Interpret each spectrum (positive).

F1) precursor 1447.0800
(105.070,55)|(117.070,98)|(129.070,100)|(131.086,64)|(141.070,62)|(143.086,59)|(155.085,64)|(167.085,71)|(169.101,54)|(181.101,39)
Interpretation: Small ions: 169.101 C13H13+, 155.085 C12H11+, 143.086 C11H11+, 141.070 C11H9+, 131.086 C10H11+, 129.070 C10H9+, 117.070 C9H9+, 105.070 C8H9+. Elutes at 468 s.

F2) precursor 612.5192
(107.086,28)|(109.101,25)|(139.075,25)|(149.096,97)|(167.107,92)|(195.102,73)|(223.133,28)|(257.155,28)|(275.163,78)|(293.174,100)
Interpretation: Small ions: 109.101 C8H13+, 107.086 C8H11+. Elutes at 495 s.

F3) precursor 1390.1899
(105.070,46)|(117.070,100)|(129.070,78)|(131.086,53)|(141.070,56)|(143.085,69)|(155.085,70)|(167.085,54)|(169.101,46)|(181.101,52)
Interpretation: Small ions: 169.101 C13H13+, 155.085 C12H11+, 143.085 C11H11+, 141.070 C11H9+, 131.086 C10H11+, 129.070 C10H9+, 117.070 C9H9+, 105.070 C8H9+. Elutes at 468 s.

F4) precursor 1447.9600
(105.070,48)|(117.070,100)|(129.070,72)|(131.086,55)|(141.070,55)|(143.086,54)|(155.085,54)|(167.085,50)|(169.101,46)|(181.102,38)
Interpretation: Small ions: 169.101 C13H13+, 155.085 C12H11+, 143.086 C11H11+, 141.070 C11H9+, 131.086 C10H11+, 129.070 C10H9+, 117.070 C9H9+, 105.070 C8H9+. Elutes at 468 s.

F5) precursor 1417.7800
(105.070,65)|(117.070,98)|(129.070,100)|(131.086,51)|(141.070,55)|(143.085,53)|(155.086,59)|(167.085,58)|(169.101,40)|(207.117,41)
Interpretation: Small ions: 169.101 C13H13+, 155.086 C12H11+, 143.085 C11H11+, 141.070 C11H9+, 131.086 C10H11+, 129.070 C10H9+, 117.070 C9H9+, 105.070 C8H9+. Elutes at 467 s.

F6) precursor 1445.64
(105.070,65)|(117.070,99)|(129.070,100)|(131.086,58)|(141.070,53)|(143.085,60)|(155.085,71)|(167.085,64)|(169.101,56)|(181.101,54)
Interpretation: Small ions: 169.101 C13H13+, 155.085 C12H11+, 143.085 C11H11+, 141.070 C11H9+, 131.086 C10H11+, 129.070 C10H9+, 117.070 C9H9+, 105.070 C8H9+. Elutes at 471 s.

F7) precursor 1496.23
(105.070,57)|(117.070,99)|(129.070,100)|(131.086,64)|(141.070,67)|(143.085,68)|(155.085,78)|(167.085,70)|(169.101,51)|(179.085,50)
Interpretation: Small ions: 169.101 C13H13+, 155.085 C12H11+, 143.085 C11H11+, 141.070 C11H9+, 131.086 C10H11+, 129.070 C10H9+, 117.070 C9H9+, 105.070 C8H9+. Elutes at 473 s.

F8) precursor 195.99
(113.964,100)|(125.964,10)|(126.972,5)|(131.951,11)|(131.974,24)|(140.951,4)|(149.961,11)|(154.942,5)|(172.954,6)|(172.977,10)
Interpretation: Reads as inorganic or metal-containing ion. Elutes at 698 s.

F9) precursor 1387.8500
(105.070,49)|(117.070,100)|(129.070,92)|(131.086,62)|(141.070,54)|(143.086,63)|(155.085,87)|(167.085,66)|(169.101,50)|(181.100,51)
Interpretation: Small ions: 169.101 C13H13+, 155.085 C12H11+, 143.086 C11H11+, 141.070 C11H9+, 131.086 C10H11+, 129.070 C10H9+, 117.070 C9H9+, 105.070 C8H9+. Elutes at 468 s.

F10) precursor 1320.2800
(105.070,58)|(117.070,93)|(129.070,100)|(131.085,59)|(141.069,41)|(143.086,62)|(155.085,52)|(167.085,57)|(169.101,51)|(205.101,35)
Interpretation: Small ions: 169.101 C13H13+, 155.085 C12H11+, 143.086 C11H11+, 141.069 C11H9+, 131.085 C10H11+, 129.070 C10H9+, 117.070 C9H9+, 105.070 C8H9+. Elutes at 467 s.

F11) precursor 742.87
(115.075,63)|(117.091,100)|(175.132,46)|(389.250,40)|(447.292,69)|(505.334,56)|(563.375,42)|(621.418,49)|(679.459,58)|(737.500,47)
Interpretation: Small ions: 117.091 C6H13O2+, 115.075 C6H11O2+. Elutes at 554 s.

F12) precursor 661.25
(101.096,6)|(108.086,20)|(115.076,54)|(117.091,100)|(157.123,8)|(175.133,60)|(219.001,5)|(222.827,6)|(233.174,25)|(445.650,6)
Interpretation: Small ions: 157.123 C9H17O2+, 117.091 C6H13O2+, 115.076 C6H11O2+, 101.096 C6H13O+. Elutes at 672 s.

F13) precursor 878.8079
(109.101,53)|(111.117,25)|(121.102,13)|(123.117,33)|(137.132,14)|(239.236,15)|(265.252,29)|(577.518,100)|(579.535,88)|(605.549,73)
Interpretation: Small ions: 137.132 C10H17+, 123.117 C9H15+, 111.117 C8H15+, 109.101 C8H13+. Elutes at 643 s.

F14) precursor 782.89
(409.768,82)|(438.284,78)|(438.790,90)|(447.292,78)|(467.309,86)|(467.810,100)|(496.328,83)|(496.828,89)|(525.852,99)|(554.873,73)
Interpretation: No annotation. Elutes at 581 s.

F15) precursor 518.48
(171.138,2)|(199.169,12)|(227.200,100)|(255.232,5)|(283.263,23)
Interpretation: No annotation. Elutes at 516 s.

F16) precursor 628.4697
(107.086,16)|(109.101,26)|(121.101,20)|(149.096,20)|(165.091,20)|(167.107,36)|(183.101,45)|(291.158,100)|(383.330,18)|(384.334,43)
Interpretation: Small ions: 149.096 C10H13O+, 109.101 C8H13+, 107.086 C8H11+. Elutes at 479 s.

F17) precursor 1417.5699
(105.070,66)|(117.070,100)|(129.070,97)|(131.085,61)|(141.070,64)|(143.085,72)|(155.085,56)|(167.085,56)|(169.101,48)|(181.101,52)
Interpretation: Small ions: 169.101 C13H13+, 155.085 C12H11+, 143.085 C11H11+, 141.070 C11H9+, 131.085 C10H11+, 129.070 C10H9+, 117.070 C9H9+, 105.070 C8H9+. Elutes at 467 s.

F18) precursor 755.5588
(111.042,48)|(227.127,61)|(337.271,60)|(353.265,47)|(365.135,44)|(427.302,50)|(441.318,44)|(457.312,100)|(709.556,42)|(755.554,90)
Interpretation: Not annotated. Elutes at 486 s.

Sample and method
Listed for the study as a whole: Homo sapiens, Felis catus
Acquired on: qExactive
Preparation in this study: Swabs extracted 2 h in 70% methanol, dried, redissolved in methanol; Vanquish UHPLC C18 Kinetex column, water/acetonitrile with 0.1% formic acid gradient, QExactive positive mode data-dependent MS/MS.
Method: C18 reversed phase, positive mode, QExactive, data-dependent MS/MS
Extract: 70% methanol swab extract
Title: Fermentation Festival Samples GNPS
MassIVE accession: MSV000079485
